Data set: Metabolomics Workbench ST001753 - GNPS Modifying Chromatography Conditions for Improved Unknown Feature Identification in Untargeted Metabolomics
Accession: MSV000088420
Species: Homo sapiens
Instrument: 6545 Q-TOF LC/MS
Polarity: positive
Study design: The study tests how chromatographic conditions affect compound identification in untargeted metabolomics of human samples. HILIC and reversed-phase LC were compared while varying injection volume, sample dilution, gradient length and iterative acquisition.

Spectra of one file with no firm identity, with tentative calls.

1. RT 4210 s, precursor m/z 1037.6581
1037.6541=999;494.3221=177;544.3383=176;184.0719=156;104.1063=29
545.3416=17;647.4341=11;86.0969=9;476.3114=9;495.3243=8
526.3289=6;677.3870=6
Low-mass fragments fit 104.1063 C5H14NO+, 86.0969 C5H12N+. Commonly read as 104.1063 (choline), though other structures fit.

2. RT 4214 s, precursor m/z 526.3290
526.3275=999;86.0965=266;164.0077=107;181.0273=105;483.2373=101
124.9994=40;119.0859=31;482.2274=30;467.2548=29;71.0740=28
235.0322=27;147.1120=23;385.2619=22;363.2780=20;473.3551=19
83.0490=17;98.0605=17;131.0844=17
A weak lead: LPC 20:4, C28H50NO7P, [M+H-H2O]+. (p = 0.58).
Peak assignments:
83.0490: C5H7O+
86.0965: C5H12N+
98.0605: C5H8NO+
119.0859: C9H11+
124.9994: C2H6O4P+
131.0844: C10H11+
467.2548: C25H40O6P+ (loss of C3H9N)
526.3275: C28H49NO6P+ (precursor)

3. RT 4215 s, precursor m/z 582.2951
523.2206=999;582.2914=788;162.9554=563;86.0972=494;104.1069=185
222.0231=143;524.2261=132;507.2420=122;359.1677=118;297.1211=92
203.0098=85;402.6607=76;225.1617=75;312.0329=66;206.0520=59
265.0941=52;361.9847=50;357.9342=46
Ion formula probably C28H50KNO7P+. (p = 0.74).
Peak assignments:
86.0972: C5H12N+
104.1069: C5H14NO+
162.9554: C2H5KO4P+
523.2206: C25H41KO7P+ (loss of C3H9N)
582.2914: C28H50KNO7P+ (precursor)

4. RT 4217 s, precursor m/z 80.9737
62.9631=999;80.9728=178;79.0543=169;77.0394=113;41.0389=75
[M+H]+ of CHClO2; best candidate, uncertain: Chloroformic acid, O=C(O)Cl. (p = 0.52).
Peak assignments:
62.9631: CClO+ (loss of H2O)
80.9728: CH2ClO2+ (precursor)
Possible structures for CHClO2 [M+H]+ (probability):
Chloroformic acid, O=C(O)Cl (52%)
none of these (48%)

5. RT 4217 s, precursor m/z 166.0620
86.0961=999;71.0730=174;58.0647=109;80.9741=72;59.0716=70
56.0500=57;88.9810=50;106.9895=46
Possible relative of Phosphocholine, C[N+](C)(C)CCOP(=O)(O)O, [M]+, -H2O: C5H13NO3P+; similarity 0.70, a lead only. Tentative formulas, best first: C5H13NO3P+ 0.09. Losses from the precursor: HPO3 to 86.0961. Low-mass fragments fit 86.0961 C5H12N+, 58.0647 C3H8N+, 56.0500 C3H6N+. Commonly read as 86.0961 (leucine or isoleucine immonium), though other structures fit.

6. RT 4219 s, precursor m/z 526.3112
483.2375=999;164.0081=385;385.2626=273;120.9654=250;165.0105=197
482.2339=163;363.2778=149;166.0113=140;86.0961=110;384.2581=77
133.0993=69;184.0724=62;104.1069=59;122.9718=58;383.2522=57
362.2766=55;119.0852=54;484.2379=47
Low-mass fragments fit 119.0852 C9H11+, 104.1069 C5H14NO+, 86.0961 C5H12N+.

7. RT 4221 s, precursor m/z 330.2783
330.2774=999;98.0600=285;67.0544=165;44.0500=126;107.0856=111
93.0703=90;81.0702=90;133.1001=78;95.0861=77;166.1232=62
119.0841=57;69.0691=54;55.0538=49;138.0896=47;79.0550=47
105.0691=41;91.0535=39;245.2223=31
C22H36NO+; most likely C22H35NO as [M+H]+. No structure assigned. (p = 0.74).
Peak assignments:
44.0500: C2H6N+
55.0538: C4H7+
67.0544: C5H7+
69.0691: C5H9+
79.0550: C6H7+
81.0702: C6H9+
91.0535: C7H7+
93.0703: C7H9+
95.0861: C7H11+
98.0600: C5H8NO+
105.0691: C8H9+
107.0856: C8H11+
133.1001: C10H13+
166.1232: C10H16NO+
330.2774: C22H36NO+ (precursor)
Possible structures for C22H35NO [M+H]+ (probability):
CCCCCC=CCC=CCC=CCC=CCCCC1=NCCO1 (in silico) (14%)
none of these (86%)

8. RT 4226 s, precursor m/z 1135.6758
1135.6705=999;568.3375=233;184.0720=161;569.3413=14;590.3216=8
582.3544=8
Ion formula probably C60H101N2O14P2+.

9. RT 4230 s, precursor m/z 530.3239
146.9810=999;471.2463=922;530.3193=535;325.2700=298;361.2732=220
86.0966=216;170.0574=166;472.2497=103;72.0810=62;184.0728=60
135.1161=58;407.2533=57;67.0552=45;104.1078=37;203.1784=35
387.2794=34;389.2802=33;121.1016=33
Probably LPC 17:1, C25H50NO7P, as [M+Na]+. (p = 0.87).
Peak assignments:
72.0810: C4H10N+
86.0966: C5H12N+
135.1161: C10H15+
146.9810: C2H5NaO4P+
325.2700: C18H38NaO3+
361.2732: C23H37O3+
471.2463: C22H41NaO7P+ (loss of C3H9N)
530.3193: C25H50NNaO7P+ (precursor)

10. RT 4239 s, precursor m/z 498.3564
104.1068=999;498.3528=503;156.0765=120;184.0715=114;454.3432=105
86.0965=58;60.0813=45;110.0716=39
C24H53NO7P+; most likely C24H52NO7P as [M+H]+. No structure assigned. Likely class: Glycerophospholipids. (p = 0.95).
Peak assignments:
60.0813: C3H10N+
86.0965: C5H12N+
104.1068: C5H14NO+
498.3528: C24H53NO7P+ (precursor)
Possible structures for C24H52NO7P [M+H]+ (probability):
1-O-(1-hydroxyhexadecyl)-glycero-3-phosphocholine, CCCCCCCCCCCCCCCC(O)OCC(O)COP(=O)([O-])OCC[N+](C)(C)C (30%)
CCCCCCCCCCCCCCC(O)COCC(O)COP(=O)([O-])OCC[N+](C)(C)C (in silico) (3%)
none of these (67%)

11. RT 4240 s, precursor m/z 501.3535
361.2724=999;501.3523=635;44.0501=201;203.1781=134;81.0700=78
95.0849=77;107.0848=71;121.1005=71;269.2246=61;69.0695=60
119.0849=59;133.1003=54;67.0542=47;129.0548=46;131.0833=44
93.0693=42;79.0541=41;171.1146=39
Low-mass fragments fit 133.1003 C10H13+, 121.1005 C9H13+, 119.0849 C9H11+, 107.0848 C8H11+, 95.0849 C7H11+, 81.0700 C6H9+, 69.0695 C5H9+.

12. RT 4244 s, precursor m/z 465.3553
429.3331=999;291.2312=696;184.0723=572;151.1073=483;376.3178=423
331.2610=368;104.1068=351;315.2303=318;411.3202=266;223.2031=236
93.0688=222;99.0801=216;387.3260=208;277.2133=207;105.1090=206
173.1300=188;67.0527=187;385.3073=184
Losses from the precursor: 2 H2O to 429.3331. Low-mass fragments fit 151.1073 C5H15N2O3+, 104.1068 C5H14NO+, 99.0801 C6H11O+. Commonly read as 104.1068 (choline), though other structures fit.

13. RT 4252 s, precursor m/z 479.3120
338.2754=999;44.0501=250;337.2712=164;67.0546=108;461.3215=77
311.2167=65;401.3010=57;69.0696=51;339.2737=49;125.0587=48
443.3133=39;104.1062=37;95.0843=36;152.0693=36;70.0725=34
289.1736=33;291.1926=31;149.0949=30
Low-mass fragments fit 69.0696 C5H9+, 67.0546 C5H7+.

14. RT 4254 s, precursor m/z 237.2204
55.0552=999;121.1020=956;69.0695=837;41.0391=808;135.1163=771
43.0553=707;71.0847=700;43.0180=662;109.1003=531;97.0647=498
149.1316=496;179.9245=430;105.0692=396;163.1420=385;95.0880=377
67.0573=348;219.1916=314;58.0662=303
Ion formula C16H29O+; adduct and structure open. (p = 0.92).
Peak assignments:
41.0391: C3H5+
43.0180: C2H3O+
69.0695: C5H9+
71.0847: C5H11+
97.0647: C6H9O+
105.0692: C8H9+
109.1003: C8H13+
135.1163: C10H15+
149.1316: C11H17+ (loss of C5H12O)

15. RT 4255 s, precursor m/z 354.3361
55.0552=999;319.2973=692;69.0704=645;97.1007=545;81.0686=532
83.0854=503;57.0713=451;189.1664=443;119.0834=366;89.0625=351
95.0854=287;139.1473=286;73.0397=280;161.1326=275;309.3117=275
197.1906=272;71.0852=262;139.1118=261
Ion formula C22H44NO2+; adduct and structure open.
